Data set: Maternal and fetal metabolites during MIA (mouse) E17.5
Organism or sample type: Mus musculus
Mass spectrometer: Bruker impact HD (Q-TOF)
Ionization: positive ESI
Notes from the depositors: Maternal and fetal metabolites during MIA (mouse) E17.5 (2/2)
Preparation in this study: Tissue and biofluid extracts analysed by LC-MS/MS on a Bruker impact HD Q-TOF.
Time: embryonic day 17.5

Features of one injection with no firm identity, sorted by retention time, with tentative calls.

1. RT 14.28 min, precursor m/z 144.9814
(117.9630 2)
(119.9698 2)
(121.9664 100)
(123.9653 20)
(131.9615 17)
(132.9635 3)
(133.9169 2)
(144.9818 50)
Likely inorganic or metal-containing ion. Estimated probability 0.80.

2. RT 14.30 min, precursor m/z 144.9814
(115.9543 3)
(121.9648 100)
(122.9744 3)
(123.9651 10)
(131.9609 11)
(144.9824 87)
Likely inorganic or metal-containing ion. Estimated probability 0.80.

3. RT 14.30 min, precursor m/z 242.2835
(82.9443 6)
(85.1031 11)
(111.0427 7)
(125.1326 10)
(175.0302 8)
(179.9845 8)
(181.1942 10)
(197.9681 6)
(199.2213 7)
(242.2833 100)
Ion formula probably C16H36N+.

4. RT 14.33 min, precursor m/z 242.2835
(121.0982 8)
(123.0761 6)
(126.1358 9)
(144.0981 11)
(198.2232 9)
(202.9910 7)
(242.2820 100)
Ion formula probably C16H36N+.

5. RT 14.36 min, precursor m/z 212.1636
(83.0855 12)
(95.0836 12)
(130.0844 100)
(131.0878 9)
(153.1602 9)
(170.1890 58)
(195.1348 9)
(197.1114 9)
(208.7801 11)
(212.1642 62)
Ion formula probably C12H22NO2+. This scan alone may not settle the call.

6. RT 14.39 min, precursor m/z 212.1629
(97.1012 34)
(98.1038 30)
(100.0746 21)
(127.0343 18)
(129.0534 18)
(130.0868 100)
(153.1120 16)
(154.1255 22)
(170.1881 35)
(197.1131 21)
Ion formula probably C12H22NO2+. This scan alone may not settle the call.

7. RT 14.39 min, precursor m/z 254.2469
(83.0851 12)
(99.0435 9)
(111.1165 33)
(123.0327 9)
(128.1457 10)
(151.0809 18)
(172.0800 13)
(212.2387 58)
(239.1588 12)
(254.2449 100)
Low-mass fragments fit 111.1165 C8H15+, 83.0851 C6H11+. No formula scored well. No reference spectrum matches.

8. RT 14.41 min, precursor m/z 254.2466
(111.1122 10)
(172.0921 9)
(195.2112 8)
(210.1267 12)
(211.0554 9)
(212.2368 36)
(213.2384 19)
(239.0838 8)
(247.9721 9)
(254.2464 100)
Ion formula probably C16H32NO+. This scan alone may not settle the call.

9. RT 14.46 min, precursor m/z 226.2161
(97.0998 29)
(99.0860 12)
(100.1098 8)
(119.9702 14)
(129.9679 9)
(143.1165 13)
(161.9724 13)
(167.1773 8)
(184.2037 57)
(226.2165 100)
Ion formula probably C14H28NO+. This scan alone may not settle the call.

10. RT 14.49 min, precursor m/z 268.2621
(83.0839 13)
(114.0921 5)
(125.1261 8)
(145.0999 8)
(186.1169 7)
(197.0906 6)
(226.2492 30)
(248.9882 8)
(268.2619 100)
Ion formula C17H34NO+; adduct and structure open. This scan alone may not settle the call.

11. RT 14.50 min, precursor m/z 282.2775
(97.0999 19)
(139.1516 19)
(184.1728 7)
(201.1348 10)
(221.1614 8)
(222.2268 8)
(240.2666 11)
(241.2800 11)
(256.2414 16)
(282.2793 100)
Ion formula probably C18H36NO+. May be an in-source fragment.

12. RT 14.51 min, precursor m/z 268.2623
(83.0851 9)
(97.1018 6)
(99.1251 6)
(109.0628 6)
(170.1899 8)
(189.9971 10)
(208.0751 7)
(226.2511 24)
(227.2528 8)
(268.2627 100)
Ion formula probably C17H34NO+.

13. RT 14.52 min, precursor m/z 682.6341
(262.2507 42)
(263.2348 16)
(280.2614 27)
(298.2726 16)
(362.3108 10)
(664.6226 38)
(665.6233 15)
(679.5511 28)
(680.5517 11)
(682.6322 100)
Likely formula C42H83NO5 ([M+H]+, ion C42H84NO5+).

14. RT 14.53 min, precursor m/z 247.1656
(124.0862 100) C6H10N3+
(125.0871 4)
(125.8610 3)
(148.0882 11)
(189.1234 7)
(196.0199 4)
(206.1362 3)
(220.0996 4)
(228.2232 4)
(247.1662 33) C12H19N6+ precursor
Ion formula C12H19N6+; adduct and structure open. This scan alone may not settle the call. Estimated probability 0.94.

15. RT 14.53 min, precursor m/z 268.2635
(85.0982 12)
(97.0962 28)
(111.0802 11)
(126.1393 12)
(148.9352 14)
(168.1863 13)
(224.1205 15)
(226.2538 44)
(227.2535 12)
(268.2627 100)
Ion formula C17H34NO+; adduct and structure open. This scan alone may not settle the call.

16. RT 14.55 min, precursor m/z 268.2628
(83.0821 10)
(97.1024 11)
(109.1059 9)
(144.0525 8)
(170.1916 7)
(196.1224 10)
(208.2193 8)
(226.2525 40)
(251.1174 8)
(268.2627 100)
Likely formula C17H33NO ([M+H]+, ion C17H34NO+).

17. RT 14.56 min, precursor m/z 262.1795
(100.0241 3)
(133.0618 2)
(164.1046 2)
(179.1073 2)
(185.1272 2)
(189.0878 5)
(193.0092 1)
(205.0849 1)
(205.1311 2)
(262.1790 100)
Ion formula C16H24NO2+; adduct and structure open. This scan alone may not settle the call.

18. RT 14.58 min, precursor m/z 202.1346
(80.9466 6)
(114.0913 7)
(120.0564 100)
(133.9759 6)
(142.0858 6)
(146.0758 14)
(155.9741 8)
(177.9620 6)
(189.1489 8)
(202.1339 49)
No formula scored well. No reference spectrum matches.

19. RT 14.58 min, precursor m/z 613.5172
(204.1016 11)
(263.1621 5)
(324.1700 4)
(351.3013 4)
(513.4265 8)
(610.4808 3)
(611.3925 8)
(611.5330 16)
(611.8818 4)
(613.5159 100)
Ion formula probably C40H69O4+.

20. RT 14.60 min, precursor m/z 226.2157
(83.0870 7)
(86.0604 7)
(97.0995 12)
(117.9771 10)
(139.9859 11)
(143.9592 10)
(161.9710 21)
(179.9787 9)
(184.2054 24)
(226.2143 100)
Ion formula probably C14H28NO+.

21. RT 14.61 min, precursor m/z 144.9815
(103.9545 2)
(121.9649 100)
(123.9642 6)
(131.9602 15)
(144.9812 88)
Likely inorganic or metal-containing ion. Estimated probability 0.80.

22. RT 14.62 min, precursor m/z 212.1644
(83.0863 11)
(97.0987 7)
(130.0857 100) C6H12NO2+ loss of C6H10
(132.0727 4)
(153.1642 4) C11H21+ loss of CHNO2
(170.1885 47)
(193.0933 5)
(195.0844 4)
(195.1280 6)
(212.1638 70) C12H22NO2+ precursor
Ion formula C12H22NO2+; adduct and structure open. This scan alone may not settle the call. Estimated probability 0.97.
Chance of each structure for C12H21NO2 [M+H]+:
  0.22 1-cyclohexylpiperidine-2-carboxylic acid, O=C(O)C1CCCCN1C1CCCCC1
  0.18 1-(cyclohexylamino)cyclopentane-1-carboxylic acid, O=C(O)C1(NC2CCCCC2)CCCC1
  0.04 cyclohexyl piperidine-2-carboxylate, O=C(OC1CCCCC1)C1CCCCN1
  0.56 something else

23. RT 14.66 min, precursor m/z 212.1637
(81.0680 3)
(97.1011 13) C7H13+
(111.1181 5)
(128.1409 5)
(130.0858 100) C6H12NO2+ loss of C6H10
(131.0895 14)
(170.1911 19)
(171.1946 5)
(195.1296 3)
(212.1642 93) C12H22NO2+ precursor
Likely formula C12H21NO2 ([M+H]+, ion C12H22NO2+). This scan alone may not settle the call. Estimated probability 0.81.
Chance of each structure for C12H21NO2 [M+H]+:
  0.13 1-(cyclohexylamino)cyclopentane-1-carboxylic acid, O=C(O)C1(NC2CCCCC2)CCCC1
  0.04 cyclohexyl piperidine-2-carboxylate, O=C(OC1CCCCC1)C1CCCCN1
  0.03 cyclohexyl piperidine-1-carboxylate, O=C(OC1CCCCC1)N1CCCCC1
  0.80 something else

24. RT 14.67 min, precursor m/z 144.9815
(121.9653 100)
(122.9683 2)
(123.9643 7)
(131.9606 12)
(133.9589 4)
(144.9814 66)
Likely inorganic or metal-containing ion. Estimated probability 0.80.

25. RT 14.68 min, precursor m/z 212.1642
(97.1000 11) C7H13+
(127.0304 7)
(128.1116 7)
(130.0854 100) C6H12NO2+ loss of C6H10
(131.0885 10)
(132.0945 7)
(153.1627 18) C11H21+ loss of CHNO2
(170.1890 53)
(171.1928 18)
(212.1648 72) C12H22NO2+ precursor
Ion formula C12H22NO2+; adduct and structure open. This scan alone may not settle the call. Estimated probability 0.97.
Chance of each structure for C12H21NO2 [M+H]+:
  0.22 1-cyclohexylpiperidine-2-carboxylic acid, O=C(O)C1CCCCN1C1CCCCC1
  0.18 1-(cyclohexylamino)cyclopentane-1-carboxylic acid, O=C(O)C1(NC2CCCCC2)CCCC1
  0.04 cyclohexyl piperidine-2-carboxylate, O=C(OC1CCCCC1)C1CCCCN1
  0.56 something else

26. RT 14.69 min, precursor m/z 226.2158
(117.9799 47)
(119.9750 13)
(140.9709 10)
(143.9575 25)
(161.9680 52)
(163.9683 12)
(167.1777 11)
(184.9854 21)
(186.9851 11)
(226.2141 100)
No formula scored well. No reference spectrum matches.

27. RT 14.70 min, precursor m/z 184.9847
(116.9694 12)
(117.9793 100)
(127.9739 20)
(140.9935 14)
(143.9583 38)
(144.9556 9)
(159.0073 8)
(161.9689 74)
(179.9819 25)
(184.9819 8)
Likely inorganic or metal-containing ion. Estimated probability 0.80.

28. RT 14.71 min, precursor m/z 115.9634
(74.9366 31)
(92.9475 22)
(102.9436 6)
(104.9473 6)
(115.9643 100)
Likely inorganic or metal-containing ion. Estimated probability 0.80.

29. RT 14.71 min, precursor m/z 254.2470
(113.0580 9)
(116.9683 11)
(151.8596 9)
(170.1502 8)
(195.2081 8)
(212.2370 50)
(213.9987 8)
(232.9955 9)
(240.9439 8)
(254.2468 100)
Ion formula probably C16H32NO+. This scan alone may not settle the call.

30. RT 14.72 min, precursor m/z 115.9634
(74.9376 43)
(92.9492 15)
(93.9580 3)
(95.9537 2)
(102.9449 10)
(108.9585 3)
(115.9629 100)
Likely inorganic or metal-containing ion. Estimated probability 0.80.
